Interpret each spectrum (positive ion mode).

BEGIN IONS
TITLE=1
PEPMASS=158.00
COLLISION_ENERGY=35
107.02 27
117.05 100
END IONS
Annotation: Likely inorganic or metal-containing ion. A better scan would help confirm this. RT = 24.3 min

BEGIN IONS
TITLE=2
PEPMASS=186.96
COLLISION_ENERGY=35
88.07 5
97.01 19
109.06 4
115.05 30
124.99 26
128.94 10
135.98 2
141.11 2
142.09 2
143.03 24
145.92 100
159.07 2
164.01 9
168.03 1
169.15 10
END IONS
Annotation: Likely inorganic or metal-containing ion. A better scan would help confirm this. RT = 24.3 min

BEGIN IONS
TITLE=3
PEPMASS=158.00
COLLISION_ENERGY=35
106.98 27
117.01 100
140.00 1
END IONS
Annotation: Likely inorganic or metal-containing ion. A better scan would help confirm this. RT = 24.3 min

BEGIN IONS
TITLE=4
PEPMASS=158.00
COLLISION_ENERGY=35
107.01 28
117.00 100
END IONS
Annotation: Likely inorganic or metal-containing ion. A better scan would help confirm this. RT = 24.4 min

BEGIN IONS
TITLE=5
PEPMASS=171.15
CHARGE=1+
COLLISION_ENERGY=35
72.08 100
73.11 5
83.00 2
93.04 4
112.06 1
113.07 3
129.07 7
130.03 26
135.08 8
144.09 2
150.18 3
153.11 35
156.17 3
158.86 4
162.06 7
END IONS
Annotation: Tentative composition C9H19N2O+. RT = 24.4 min

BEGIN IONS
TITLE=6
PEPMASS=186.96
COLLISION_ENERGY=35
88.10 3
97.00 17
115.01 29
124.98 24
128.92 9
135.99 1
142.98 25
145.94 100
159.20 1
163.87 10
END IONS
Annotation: Likely inorganic or metal-containing ion. A better scan would help confirm this. RT = 24.4 min

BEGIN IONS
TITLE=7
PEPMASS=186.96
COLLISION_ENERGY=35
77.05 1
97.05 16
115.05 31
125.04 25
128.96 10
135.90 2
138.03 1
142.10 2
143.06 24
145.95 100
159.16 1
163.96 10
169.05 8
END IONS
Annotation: Likely inorganic or metal-containing ion. A better scan would help confirm this. RT = 24.4 min

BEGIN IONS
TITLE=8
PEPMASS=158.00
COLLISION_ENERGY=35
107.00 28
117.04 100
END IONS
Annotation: Likely inorganic or metal-containing ion. A better scan would help confirm this. RT = 24.5 min

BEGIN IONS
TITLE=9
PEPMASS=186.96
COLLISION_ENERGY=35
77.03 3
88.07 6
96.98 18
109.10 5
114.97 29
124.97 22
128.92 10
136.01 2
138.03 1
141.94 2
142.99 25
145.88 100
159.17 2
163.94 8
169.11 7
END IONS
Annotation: Likely inorganic or metal-containing ion. RT = 24.5 min

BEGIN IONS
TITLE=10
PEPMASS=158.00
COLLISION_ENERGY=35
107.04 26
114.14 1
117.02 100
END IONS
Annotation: Likely inorganic or metal-containing ion. A better scan would help confirm this. RT = 24.5 min

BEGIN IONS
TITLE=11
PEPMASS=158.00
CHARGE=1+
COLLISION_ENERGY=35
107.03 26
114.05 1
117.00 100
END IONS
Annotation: Likely inorganic or metal-containing ion. A better scan would help confirm this. RT = 24.6 min

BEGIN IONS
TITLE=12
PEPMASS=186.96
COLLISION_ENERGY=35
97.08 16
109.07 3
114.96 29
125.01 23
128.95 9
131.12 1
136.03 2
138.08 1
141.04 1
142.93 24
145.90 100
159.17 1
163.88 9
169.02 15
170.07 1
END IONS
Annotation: Likely inorganic or metal-containing ion. RT = 25.1 min

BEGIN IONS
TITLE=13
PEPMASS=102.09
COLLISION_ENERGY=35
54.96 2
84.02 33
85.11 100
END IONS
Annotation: Tentative composition C5H12NO+. A better scan would help confirm this. RT = 25.2 min

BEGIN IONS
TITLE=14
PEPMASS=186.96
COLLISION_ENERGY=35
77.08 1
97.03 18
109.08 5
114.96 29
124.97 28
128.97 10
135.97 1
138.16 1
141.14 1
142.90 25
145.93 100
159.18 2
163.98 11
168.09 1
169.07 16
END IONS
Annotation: Likely inorganic or metal-containing ion. RT = 25.2 min

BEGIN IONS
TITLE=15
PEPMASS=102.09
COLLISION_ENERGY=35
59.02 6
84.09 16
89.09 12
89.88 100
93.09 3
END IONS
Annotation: Tentative composition C5H12NO+. A better scan would help confirm this. RT = 25.2 min

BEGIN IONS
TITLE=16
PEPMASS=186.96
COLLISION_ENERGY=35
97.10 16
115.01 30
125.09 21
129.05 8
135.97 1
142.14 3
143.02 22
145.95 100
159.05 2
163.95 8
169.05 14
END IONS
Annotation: Likely inorganic or metal-containing ion. A better scan would help confirm this. RT = 25.2 min

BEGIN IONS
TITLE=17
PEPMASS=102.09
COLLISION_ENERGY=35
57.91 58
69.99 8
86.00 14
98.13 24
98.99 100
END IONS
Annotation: Tentative composition C5H12NO+. A better scan would help confirm this. RT = 25.3 min

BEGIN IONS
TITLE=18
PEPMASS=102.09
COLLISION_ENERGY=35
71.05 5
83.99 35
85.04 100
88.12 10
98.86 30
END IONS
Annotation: Tentative composition C5H12NO+. A better scan would help confirm this. RT = 25.4 min

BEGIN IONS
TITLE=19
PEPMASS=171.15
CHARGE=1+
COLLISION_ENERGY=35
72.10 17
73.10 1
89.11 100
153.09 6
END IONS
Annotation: Tentative composition C9H19N2O+. RT = 25.5 min

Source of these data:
Listed for the study as a whole: Physcomitrium patens, blank sample
MS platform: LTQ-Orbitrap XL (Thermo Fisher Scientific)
Run details: treatment: 18O treatment; organism: Physcomitrium patens; strain: Gransden
Dataset: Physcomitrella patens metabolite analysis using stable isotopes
